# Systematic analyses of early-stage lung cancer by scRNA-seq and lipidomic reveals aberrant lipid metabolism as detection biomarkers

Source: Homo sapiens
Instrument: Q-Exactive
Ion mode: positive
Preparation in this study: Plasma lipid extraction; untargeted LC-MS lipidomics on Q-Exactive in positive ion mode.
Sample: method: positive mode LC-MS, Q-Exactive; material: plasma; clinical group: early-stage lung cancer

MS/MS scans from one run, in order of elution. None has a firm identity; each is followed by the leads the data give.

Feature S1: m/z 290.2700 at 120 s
strong (>30%): 290.2698 [C16H36NO3+ precursor] 228.2328 [C14H30NO+ (loss of C2H6O2)]
medium (5-30%): 259.1081 229.2361 227.0816 102.0921 [C5H12NO+] 89.0162 88.0765 [C4H10NO+] 77.0161 70.0660 [C4H8N+]
weak (<5%): 272.2589 [C16H34NO2+ (loss of H2O)] 244.0852 200.0954 199.0872 184.0762 127.0158 102.1284 [C6H16N+] 91.0317 88.1128 [C5H14N+] 79.0133 59.0612 55.0551 [C4H7+]
Result: Likely 2-[decyl-[2-(2-hydroxyethoxy)ethyl]amino]ethanol, CCCCCCCCCCN(CCO)CCOCCO or a close isomer (C16H35NO3, [M+H]+).
Possible structures for C16H35NO3 [M+H]+ (probability): 2-[decyl-[2-(2-hydroxyethoxy)ethyl]amino]ethanol, CCCCCCCCCCN(CCO)CCOCCO (70%); not listed (30%)

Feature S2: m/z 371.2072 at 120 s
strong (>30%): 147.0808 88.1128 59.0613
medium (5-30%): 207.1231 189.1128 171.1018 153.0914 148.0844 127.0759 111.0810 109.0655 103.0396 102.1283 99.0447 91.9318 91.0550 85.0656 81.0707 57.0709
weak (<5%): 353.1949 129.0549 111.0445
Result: Fragments with one fitting formula: 103.0396 C4H7O3+, 102.1283 C6H16N+, 91.0550 C7H7+, 88.1128 C5H14N+, 81.0707 C6H9+, 59.0613 C2H7N2+, 57.0709 C4H9+. Candidate ion formulas, none certain: C20H27N4O3+ (94% of fragment height). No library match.

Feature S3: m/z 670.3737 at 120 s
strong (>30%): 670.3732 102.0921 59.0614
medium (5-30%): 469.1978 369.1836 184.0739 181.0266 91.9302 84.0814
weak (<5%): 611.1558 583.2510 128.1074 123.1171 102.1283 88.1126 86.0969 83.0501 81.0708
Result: Fragments with one fitting formula: 84.0814 C5H10N+, 59.0614 C2H7N2+. Formula: undetermined. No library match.

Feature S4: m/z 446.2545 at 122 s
strong (>30%): 119.0861 [C9H11+]
medium (5-30%): 415.2125 [C24H31O6+ (loss of CH5N)] 149.0237 [C8H5O3+] 135.0809 [C9H11O+] 120.0894 119.0497 [C8H7O+] 107.0862 [C8H11+] 88.1129 69.0344 [C4H5O+] 59.0613
weak (<5%): 416.2151 309.0979 293.1019 281.1390 [C15H21O5+] 167.0341 [C8H7O4+] 145.0681 133.0653 129.0552 111.0449 102.1284 85.0293 83.0501
Result: C25H36NO6+; most likely C25H32O6 as [M+NH4]+. No structure assigned. A better scan would help confirm this.
Possible structures for C25H32O6 [M+NH4]+ (probability): Cc1ccc(C2OC(C(O)CO)C3OC(c4ccc(C)c(C)c4)OC(C)C3O2)cc1C (11%); Cc1ccc(C2OC3COC(c4ccc(C(C)C)cc4)OC3C(C(O)CO)O2)cc1C (7%); Cc1ccc(C2OCC3OC(c4ccc(C(C)C)cc4)OC(C(O)CO)C3O2)cc1C (4%); not listed (78%)

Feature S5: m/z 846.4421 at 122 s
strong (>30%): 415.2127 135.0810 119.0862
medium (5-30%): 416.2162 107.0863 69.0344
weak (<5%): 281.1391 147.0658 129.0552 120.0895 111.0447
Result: Fragments with one fitting formula: 119.0862 C9H11+, 107.0863 C8H11+. Formula: undetermined. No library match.

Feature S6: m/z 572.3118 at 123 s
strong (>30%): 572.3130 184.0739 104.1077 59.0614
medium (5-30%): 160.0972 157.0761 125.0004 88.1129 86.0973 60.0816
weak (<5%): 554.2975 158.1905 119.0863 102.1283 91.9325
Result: Fragments with one fitting formula: 104.1077 C5H14NO+, 88.1129 C5H14N+, 86.0973 C5H12N+, 60.0816 C3H10N+, 59.0614 C2H7N2+. Often a marker: 104.1077 (choline); isomers are possible. Formula: undetermined. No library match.

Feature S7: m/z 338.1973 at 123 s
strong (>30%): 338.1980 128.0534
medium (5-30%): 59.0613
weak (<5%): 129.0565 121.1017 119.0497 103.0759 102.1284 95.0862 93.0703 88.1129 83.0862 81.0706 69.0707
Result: Ion formula probably C18H28NO5+. This spectrum alone may not be enough to confirm it.

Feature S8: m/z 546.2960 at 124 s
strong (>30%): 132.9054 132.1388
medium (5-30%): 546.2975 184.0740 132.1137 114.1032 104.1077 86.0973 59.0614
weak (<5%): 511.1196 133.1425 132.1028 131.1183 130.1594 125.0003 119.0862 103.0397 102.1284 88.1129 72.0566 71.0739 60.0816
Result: Fragments with one fitting formula: 132.1388 C7H18NO+, 132.1137 C5H14N3O+, 104.1077 C5H14NO+, 86.0973 C5H12N+, 59.0614 C2H7N2+. Often a marker: 104.1077 (choline); isomers are possible. Formula: undetermined. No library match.
